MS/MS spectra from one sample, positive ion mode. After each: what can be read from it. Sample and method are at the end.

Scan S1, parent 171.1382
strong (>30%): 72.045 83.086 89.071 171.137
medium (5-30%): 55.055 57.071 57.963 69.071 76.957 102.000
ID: Ion C10H19O2+, likely [M+H]+ of C10H18O2; structure open. Retention 2 s.

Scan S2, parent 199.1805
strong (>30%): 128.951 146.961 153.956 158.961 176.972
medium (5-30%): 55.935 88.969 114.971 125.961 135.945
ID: Likely inorganic or metal-containing ion. Estimated probability 0.80. Retention 13 s.

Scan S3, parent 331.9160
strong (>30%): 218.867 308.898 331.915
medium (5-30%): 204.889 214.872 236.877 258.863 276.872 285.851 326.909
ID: Likely inorganic or metal-containing ion. Estimated probability 0.80. Retention 14 s.

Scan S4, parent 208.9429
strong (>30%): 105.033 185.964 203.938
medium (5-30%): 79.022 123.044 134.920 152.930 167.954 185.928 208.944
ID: Likely inorganic or metal-containing ion. Estimated probability 0.80. Retention 14 s.

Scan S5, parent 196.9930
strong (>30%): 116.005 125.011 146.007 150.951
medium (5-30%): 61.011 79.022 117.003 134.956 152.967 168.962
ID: Precursor loses C2H4 to 168.962, C2H6O to 150.951. No formula scored well. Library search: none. Retention 16 s.

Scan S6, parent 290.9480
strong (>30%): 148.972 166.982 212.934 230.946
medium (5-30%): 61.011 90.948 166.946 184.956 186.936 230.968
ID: Likely inorganic or metal-containing ion. Estimated probability 0.80. Retention 17 s.

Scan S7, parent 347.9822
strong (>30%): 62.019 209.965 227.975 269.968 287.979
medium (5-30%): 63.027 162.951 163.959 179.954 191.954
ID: Likely inorganic or metal-containing ion. Estimated probability 0.80. Retention 17 s.

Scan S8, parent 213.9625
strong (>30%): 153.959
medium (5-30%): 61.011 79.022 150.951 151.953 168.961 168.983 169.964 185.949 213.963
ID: Likely inorganic or metal-containing ion. Estimated probability 0.80. Retention 17 s.

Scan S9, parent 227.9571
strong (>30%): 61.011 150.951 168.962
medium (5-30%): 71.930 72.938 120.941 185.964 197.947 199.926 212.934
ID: Likely inorganic or metal-containing ion. Estimated probability 0.80. Retention 17 s.

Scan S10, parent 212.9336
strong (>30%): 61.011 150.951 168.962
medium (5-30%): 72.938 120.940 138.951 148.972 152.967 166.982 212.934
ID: Likely inorganic or metal-containing ion. Estimated probability 0.80. Retention 18 s.

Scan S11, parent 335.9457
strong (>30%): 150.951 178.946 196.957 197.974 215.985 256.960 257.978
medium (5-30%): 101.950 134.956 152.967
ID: Likely inorganic or metal-containing ion. Estimated probability 0.80. Retention 18 s.

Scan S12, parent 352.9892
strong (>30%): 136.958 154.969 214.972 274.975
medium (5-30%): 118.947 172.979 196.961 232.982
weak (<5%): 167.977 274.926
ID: Likely inorganic or metal-containing ion. Estimated probability 0.80. Retention 19 s.

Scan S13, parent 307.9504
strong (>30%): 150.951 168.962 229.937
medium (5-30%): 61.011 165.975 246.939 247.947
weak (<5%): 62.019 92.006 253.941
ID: Likely inorganic or metal-containing ion. Estimated probability 0.80. Retention 24 s.

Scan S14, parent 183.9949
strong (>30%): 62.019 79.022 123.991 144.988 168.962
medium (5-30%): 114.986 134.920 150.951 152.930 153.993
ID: Likely inorganic or metal-containing ion. Estimated probability 0.80. Retention 36 s.

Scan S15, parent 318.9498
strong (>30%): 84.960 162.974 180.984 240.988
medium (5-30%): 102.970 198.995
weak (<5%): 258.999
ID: Likely inorganic or metal-containing ion. Estimated probability 0.80. Retention 46 s.

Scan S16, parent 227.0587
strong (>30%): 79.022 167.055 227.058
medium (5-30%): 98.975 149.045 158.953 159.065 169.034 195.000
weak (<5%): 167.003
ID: Formula candidates: C7H15O6S+ (52% of fragment height). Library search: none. Retention 100 s.

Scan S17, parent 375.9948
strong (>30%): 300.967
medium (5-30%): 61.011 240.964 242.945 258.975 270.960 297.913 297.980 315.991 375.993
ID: Likely inorganic or metal-containing ion. Estimated probability 0.80. Retention 102 s.

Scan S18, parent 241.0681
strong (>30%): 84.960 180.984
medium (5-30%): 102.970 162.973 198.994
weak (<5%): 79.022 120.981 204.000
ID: Likely inorganic or metal-containing ion. Estimated probability 0.80. Retention 103 s.

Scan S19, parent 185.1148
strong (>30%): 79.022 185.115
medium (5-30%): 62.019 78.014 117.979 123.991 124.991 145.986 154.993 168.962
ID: No formula scored well. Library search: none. Retention 104 s.

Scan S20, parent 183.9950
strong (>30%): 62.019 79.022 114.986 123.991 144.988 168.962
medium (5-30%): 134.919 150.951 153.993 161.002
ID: Likely inorganic or metal-containing ion. Estimated probability 0.80. Retention 107 s.

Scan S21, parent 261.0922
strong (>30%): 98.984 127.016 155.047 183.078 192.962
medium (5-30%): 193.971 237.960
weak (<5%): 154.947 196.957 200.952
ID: Formula candidates: C13H18NaO2S+ (57% of fragment height). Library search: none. Retention 113 s.

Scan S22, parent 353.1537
strong (>30%): 120.081 [C8H10N+] 122.096 [C8H12N+]
medium (5-30%): 79.055 [C6H7+] 108.081 [C7H10N+] 123.104 136.076 [C8H10NO+] 182.118 [C10H16NO2+] 252.102 [C16H14NO2+] 293.164 321.161
ID: Best ion formula, uncertain: C20H21N2O4+. Estimated probability 0.72. Retention 117 s.

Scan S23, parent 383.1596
strong (>30%): 124.075 [C7H10NO+] 383.159 [precursor]
medium (5-30%): 59.050 [C3H7O+] 80.050 [C5H6N+] 96.044 [C5H6NO+] 125.083 172.075 [C11H10NO+] 200.070 [C12H10NO2+] 228.064 [C13H10NO3+]
weak (<5%): 194.080 [C10H12NO3+]
ID: Ion C21H23N2O5+, likely [M+H]+ of C21H22N2O5; structure open. Estimated probability 0.82. Retention 120 s.

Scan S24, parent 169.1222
strong (>30%): 93.070 [C7H9+ (C3H8O2 lost)] 133.101 [C10H13+ (2 H2O lost)]
medium (5-30%): 78.014 91.054 [C7H7+ (C3H10O2 lost)] 105.070 [C8H9+ (C2H8O2 lost)] 107.085 [C8H11+ (C2H6O2 lost)] 111.080 [C7H11O+ (C3H6O lost)] 123.117 [C9H15+ (CH2O2 lost)] 139.017 151.112 [C10H15O+ (H2O lost)]
ID: Ion C10H17O2+, likely [M+H]+ of C10H16O2; structure open. Estimated probability 0.83. Retention 128 s.

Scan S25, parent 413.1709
strong (>30%): 108.080 [C7H10N+] 230.081 [C13H12NO3+] 289.134 [C19H17N2O+] 339.169 [C20H23N2O3+ (C2H2O3 lost)] 385.175 [C21H25N2O5+ (CO lost)]
medium (5-30%): 106.065 [C7H8N+] 172.075 [C11H10NO+] 261.138 [C18H17N2+] 279.148 [C18H19N2O+] 307.145 [C19H19N2O2+]
ID: Ion C22H25N2O6+, likely [M+H]+ of C22H24N2O6; structure open. Estimated probability 0.73. Retention 132 s.

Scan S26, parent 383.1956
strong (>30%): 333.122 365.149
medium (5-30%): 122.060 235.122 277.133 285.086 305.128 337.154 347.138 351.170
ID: Precursor loses C2H6O to 337.154. No formula scored well. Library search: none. Retention 134 s.

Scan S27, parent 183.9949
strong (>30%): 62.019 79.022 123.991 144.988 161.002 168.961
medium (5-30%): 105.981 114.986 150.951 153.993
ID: Likely inorganic or metal-containing ion. Estimated probability 0.80. Retention 136 s.

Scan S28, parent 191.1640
strong (>30%): 59.050 [C3H7O+]
medium (5-30%): 57.071 [C4H9+] 61.011 79.022 92.012 150.951 168.961
weak (<5%): 62.019 84.960 115.075
ID: Ion C10H23O3+, likely [M+H]+ of C10H22O3; structure open. This scan alone may not settle the call. Estimated probability 0.87. Retention 155 s.
Chance of each structure for C10H22O3 [M+H]+: 3-(3-butoxypropoxy)propan-1-ol, CCCCOCCCOCCCO (in silico): 0.06; 1-(1-butoxypropan-2-yloxy)propan-2-ol, CCCCOCC(C)OCC(C)O: 0.05; 2-(3-butoxypropoxy)propan-2-ol, CCCCOCCCOC(C)(C)O: 0.04; none of these: 0.85

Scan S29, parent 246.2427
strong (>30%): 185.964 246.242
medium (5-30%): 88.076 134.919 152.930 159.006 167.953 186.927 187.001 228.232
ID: Ion C14H32NO2+, likely [M+NH4]+ of C14H28O2; structure open. Retention 163 s.

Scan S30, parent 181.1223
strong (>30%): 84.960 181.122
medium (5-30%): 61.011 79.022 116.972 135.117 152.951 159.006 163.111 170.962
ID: Ion formula C11H17O2+; adduct and structure open. This scan alone may not settle the call. Retention 167 s.

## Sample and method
MS platform: LTQ Orbitrap
Preparation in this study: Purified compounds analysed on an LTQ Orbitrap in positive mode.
Run details: run type: standard; material: purified plant natural compounds; method: LTQ Orbitrap, positive mode
Title: MSMS-Chooser-[PF077-STDS-01]
MassIVE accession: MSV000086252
